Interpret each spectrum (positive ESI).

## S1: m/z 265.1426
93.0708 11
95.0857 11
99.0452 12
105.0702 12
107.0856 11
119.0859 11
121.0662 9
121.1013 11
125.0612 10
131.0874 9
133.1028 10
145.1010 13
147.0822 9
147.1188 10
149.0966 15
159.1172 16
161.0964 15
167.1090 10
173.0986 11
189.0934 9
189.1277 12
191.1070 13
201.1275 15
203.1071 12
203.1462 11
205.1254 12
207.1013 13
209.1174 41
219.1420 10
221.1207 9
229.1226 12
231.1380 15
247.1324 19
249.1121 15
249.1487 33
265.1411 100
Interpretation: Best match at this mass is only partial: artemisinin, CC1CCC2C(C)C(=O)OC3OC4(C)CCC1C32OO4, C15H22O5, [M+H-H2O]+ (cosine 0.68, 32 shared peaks). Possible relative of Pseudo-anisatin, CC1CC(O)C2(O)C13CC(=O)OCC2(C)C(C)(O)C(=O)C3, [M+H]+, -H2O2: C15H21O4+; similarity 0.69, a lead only. Precursor loses H2O to 247.1324. Small ions: 159.1172 C12H15+, 149.0966 C10H13O+, 145.1010 C11H13+, 121.1013 C9H13+, 119.0859 C9H11+, 107.0856 C8H11+, 105.0702 C8H9+, 95.0857 C7H11+. Retention time: 165 s.

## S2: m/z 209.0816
84.9599 68
91.0544 12 C7H7+ loss of C4H6O4
93.0700 15 C7H9+ loss of C4H4O4
95.0858 6 C7H11+ loss of C4H2O4
102.9702 12
103.0543 23 C8H7+ loss of C3H6O4
106.0415 6
107.0493 9 C7H7O+ loss of C4H6O3
107.0868 6
117.0335 11 C8H5O+ loss of C3H8O3
119.0492 11 C8H7O+ loss of C3H6O3
119.0856 6 C9H11+ loss of C2H2O4
121.0649 36 C8H9O+ loss of C3H4O3
121.1028 6
125.0598 6 C7H9O2+ loss of C4H4O2
125.9864 8
131.0493 20 C9H7O+ loss of C2H6O3
133.1013 6
135.0805 6 C9H11O+ loss of C2H2O3
143.9988 23
145.0285 38 C9H5O2+ loss of C2H8O2
146.0338 5
147.0442 6 C9H7O2+ loss of C2H6O2
149.0599 58 C9H9O2+ loss of C2H4O2
149.0962 19
150.0634 7
153.0547 14 C8H9O3+ loss of C3H4O
163.0755 15 C10H11O2+ loss of CH2O2
166.0647 5
177.0547 100 C10H9O3+ loss of CH4O
178.0589 14
181.0886 12
191.0703 45 C11H11O3+ loss of H2O
192.0749 9
192.1051 7
209.0810 71 C11H13O4+ (precursor)
Interpretation: Likely Sinapaldehyde, COc1cc(C=CC=O)cc(OC)c1O or a close isomer (C11H12O4, [M+H]+). Retention time: 164 s.
Structure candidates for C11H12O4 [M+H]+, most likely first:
- Sinapaldehyde, COc1cc(C=CC=O)cc(OC)c1O 0.49
- COc1cc(C2(C=O)CC2)cc(O)c1O 0.08
- something else 0.43

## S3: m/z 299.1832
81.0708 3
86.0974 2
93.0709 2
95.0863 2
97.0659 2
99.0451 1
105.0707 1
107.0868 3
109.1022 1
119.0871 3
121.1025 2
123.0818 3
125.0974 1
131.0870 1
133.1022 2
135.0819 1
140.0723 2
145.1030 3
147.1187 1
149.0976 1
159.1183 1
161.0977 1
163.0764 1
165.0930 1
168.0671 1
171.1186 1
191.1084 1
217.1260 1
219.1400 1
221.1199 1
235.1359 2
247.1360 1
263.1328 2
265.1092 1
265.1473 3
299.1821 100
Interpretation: Small ions: 105.0707 C8H9+, 95.0863 C7H11+. Retention time: 167 s.

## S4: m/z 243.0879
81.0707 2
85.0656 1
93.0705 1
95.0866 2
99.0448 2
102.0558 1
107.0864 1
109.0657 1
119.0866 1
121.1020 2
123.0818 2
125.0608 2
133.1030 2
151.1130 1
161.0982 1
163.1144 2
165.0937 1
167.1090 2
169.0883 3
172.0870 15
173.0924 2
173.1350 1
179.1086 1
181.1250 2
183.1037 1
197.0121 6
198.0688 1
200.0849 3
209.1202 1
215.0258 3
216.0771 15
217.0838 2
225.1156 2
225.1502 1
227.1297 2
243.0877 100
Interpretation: [M+H]+ of C12H10N4O2; best candidate, uncertain: lumichrome, Cc1cc2nc3[nH]c(=O)[nH]c(=O)c3nc2cc1C. Retention time: 166 s.

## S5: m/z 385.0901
80.0553 7
81.0703 5 C6H9+
83.0502 2
86.0969 2
87.0451 10 C4H7O2+
89.0598 47 C4H9O2+
99.0450 3 C5H7O2+
102.0684 3
102.0923 6
103.0403 7
103.0759 2
109.0653 2 C7H9O+
124.0815 3
133.0860 17 C6H13O3+
133.1027 2
135.0815 2 C9H11O+
137.0609 2
147.1033 2
149.0975 2
150.0797 6
159.1190 2
165.0926 2
173.0972 2 C12H13O+
177.1147 7
187.0397 2 C11H7O3+ loss of C7H11NaO5
187.1134 2
192.0420 9 C10H8O4+•
201.0541 5 C12H9O3+ loss of C6H9NaO5
218.0570 4
231.1387 2
232.9328 7
250.9416 2
333.1385 2
351.1858 2
355.0826 2
385.0890 100 C18H18NaO8+ (precursor)
Interpretation: Ion C18H18NaO8+, likely [M+Na]+ of C18H18O8; structure open. Another ion of the same compound would help confirm this. Retention time: 164 s.

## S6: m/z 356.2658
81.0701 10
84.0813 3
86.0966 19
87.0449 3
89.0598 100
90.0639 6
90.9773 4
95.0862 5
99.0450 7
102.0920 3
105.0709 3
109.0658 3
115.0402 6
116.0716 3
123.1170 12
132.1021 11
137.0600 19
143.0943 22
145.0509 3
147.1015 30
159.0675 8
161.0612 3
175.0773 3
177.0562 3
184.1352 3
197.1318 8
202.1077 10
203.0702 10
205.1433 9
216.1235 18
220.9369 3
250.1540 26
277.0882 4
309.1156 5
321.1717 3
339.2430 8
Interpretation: Small ions: 132.1021 C6H14NO2+, 123.1170 C9H15+, 89.0598 C4H9O2+, 86.0966 C5H12N+, 81.0701 C6H9+. Often a marker: 89.0598 (polyethylene glycol unit), 86.0966 (leucine or isoleucine immonium); isomers are possible. Retention time: 165 s.

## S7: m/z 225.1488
81.0708 17 C6H9+ loss of C7H12O3
84.9599 57
90.9767 18
93.0701 20 C7H9+ loss of C6H12O3
95.0503 16
95.0866 17 C7H11+ loss of C6H10O3
99.0441 48 C5H7O2+ loss of C8H14O
107.0505 21
107.0857 30 C8H11+ loss of C5H10O3
109.0648 23 C7H9O+ loss of C6H12O2
119.0859 23 C9H11+ loss of C4H10O3
121.0665 16
121.1013 29 C9H13+ loss of C4H8O3
123.0805 20 C8H11O+ loss of C5H10O2
125.0613 14
125.0979 15
133.1012 18 C10H13+ loss of C3H8O3
137.0963 32 C9H13O+ loss of C4H8O2
143.9989 34
147.1169 20 C11H15+ loss of C2H6O3
149.0963 32 C10H13O+ loss of C3H8O2
151.1140 16
161.0962 22 C11H13O+ loss of C2H8O2
162.0076 86
163.1119 25 C11H15O+ loss of C2H6O2
165.0936 14
165.1275 21 C11H17O+ loss of C2H4O2
167.0732 14
167.1069 24 C10H15O2+ loss of C3H6O
179.1093 22
189.0913 37
189.1276 26 C13H17O+ loss of 2 H2O
207.1054 25
207.1380 100 C13H19O2+ loss of H2O
209.1208 13
225.1476 46 C13H21O3+ (precursor)
Interpretation: Composition C13H21O3+; not identified further. This scan alone may not settle the call. Retention time: 164 s.

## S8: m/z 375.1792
86.0715 4 C3H8N3+
87.0794 6
97.0760 2
98.0601 4 C5H8NO+
100.0868 3
125.0708 4
130.1214 3
131.1294 4 C5H15N4+
143.0368 3
144.0443 2
146.0599 2
157.1087 22 C6H13N4O+
159.0315 9
167.0928 3
174.0552 100 C10H8NO2+
175.0587 14
177.0422 39 C9H7NO3+•
178.0456 5
184.1195 43 C7H14N5O+ loss of C10H9NO3
185.1226 4
200.1143 58 C7H14N5O2+ loss of C10H9NO2
201.1174 6
297.1346 2
344.1591 17 C16H20N6O3+•
345.1638 5
375.1784 46 C17H23N6O4+ (precursor)
Interpretation: Ion formula probably C17H23N6O4+. Retention time: 161 s.

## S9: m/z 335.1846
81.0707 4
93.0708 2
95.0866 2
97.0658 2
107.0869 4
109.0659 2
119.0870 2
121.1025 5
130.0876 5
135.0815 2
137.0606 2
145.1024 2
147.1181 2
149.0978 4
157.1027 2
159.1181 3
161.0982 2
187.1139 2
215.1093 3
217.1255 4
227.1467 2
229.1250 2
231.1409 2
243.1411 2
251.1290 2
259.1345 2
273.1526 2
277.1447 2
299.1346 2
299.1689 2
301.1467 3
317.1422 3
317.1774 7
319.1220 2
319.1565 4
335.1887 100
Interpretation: Small ions: 81.0707 C6H9+. Retention time: 167 s.

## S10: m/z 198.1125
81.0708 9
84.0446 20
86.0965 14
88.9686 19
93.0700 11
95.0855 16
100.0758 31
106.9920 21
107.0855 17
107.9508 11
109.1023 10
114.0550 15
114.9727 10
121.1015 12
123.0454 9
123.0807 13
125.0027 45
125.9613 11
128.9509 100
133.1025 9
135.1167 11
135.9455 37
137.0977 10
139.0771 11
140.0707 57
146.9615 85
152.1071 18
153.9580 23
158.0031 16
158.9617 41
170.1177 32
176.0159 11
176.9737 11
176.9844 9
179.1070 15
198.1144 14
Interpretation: Ion formula probably C10H16NO3+. The call may need more than this one scan. Some main peaks are unassigned, so the spectrum may be mixed. Retention time: 162 s.

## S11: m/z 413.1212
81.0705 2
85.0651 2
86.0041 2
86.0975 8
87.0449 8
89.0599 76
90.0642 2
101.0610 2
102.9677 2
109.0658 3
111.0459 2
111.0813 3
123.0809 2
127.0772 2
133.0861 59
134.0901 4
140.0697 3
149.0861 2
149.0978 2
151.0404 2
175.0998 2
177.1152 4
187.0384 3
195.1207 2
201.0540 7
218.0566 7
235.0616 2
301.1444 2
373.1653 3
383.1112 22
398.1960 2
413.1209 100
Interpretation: Precursor loses CH2O to 383.1112. Small ions: 133.0861 C6H13O3+, 89.0599 C4H9O2+, 87.0449 C4H7O2+. Often a marker: 133.0861 (polyethylene glycol unit), 89.0599 (polyethylene glycol unit); isomers are possible. Retention time: 159 s.

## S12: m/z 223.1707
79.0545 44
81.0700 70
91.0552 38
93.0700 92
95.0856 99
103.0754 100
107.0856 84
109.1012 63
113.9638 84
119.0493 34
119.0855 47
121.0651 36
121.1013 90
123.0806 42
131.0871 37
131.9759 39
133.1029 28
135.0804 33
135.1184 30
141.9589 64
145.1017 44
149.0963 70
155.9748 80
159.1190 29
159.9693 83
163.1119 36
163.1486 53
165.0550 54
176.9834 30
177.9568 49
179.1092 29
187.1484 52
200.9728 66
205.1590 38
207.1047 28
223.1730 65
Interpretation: Candidate ion formulas, none certain: C14H23O2+, score 0.51. Assuming C14H23O2+: assigned ions: 205.1590 C14H21O+, 187.1484 C14H19+, 163.1486 C12H19+, 163.1119 C11H15O+, 149.0963 C10H13O+, 145.1017 C11H13+, 135.0804 C9H11O+, 123.0806 C8H11O+, 121.1013 C9H13+, 121.0651 C8H9O+, 119.0855 C9H11+, 119.0493 C8H7O+, 109.1012 C8H13+, 107.0856 C8H11+, 103.0754 C5H11O2+, 95.0856 C7H11+, 93.0700 C7H9+, 91.0552 C7H7+, 81.0700 C6H9+, 79.0545 C6H7+. Precursor loses H2O to 205.1590, 2 H2O to 187.1484, C2H4O2 to 163.1486. Retention time: 168 s.

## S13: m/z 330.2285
81.0708 8 C6H9+
86.0975 23
93.0708 8 C7H9+
95.0862 9 C7H11+
107.0867 12
109.0653 8 C7H9O+
111.0811 8 C7H11O+
123.0812 19 C8H11O+
125.0974 8
133.1020 17 C10H13+ loss of C7H19NO5
135.0822 19
137.0609 11
146.0603 37
147.0822 8
151.1132 10
161.0984 10
167.1091 25
169.1242 10
191.1083 10
207.1423 7
209.1173 49
225.1306 8
231.1415 11
233.1574 21
249.1519 25
251.1638 55 C15H23O3+ loss of C2H9NO2
267.1592 100 C15H23O4+ loss of C2H9NO
268.1666 25 C15H24O4+•
273.1714 26
277.1454 9
285.1150 8
285.1502 7
289.1443 11
291.1245 8
291.1593 9
314.1528 11
Interpretation: Ion formula probably C17H32NO5+. This scan alone may not settle the call. Retention time: 161 s.

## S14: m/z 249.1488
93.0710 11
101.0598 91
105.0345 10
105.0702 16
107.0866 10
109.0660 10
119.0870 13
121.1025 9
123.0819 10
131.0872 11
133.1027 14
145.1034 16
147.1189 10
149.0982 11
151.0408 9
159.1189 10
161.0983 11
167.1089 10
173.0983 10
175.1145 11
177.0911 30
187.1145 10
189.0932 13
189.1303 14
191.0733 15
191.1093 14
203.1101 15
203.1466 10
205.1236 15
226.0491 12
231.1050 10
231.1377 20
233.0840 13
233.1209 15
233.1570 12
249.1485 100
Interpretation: Composition C15H21O3+; not identified further. Retention time: 159 s.

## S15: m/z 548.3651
87.0442 21 C4H7O2+
89.0598 100 C4H9O2+
90.0637 2
131.0717 6
133.0860 63 C6H13O3+
134.0912 4
140.0699 6
175.0976 3
177.1122 17 C8H17O4+
325.0733 3
337.0749 4
349.0749 3
379.0824 7
391.0891 5
405.1048 5
409.0960 3
433.0978 2
447.1100 3
451.1077 3
465.1226 3
477.1266 4
495.1268 8
513.1476 4
Interpretation: Ion C24H54NO12+, likely [M+NH4]+ of C24H50O12; structure open. This scan alone may not settle the call. Retention time: 162 s.
Structure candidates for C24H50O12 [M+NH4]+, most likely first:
- OCCOCCOCCOCCOCCOCCCCOCCOCCOCCOCCOCCO (in silico) 0.08
- CCC(COCCOCCOCCO)(COCCOCCOCCO)COCCOCCOCCO 0.05
- something else 0.87

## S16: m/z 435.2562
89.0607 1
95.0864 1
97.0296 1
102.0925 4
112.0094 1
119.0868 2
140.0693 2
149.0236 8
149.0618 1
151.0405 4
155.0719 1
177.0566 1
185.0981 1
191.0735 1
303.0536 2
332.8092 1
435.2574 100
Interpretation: Ion formula probably C19H40NaO9+. Another ion of the same compound would help confirm this. Retention time: 161 s.

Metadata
Organism: Zea mays with Bacillus subtilis
Acquired on: Q-Exactive
Preparation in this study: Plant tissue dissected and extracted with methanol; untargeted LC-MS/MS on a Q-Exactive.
Material: corn plant tissue
Extract: methanol
Treatment: Bacillus subtilis inoculation
Project: Corn-Bacillus Interaction V
Tags: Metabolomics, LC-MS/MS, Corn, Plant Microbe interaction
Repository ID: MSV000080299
